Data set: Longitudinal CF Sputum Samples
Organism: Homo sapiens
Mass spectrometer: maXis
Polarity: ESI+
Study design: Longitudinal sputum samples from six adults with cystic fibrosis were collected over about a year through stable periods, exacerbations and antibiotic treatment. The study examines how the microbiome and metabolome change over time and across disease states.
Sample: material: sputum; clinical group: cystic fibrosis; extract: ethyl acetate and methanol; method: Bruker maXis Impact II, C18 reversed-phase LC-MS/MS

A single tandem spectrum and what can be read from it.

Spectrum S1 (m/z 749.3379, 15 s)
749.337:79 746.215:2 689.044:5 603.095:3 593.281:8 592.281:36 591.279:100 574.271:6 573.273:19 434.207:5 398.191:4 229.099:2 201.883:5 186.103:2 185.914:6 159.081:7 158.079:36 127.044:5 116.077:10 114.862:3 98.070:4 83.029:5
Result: Tentative formulas, best first: C40H53N4O6S2+, score 0.22. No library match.
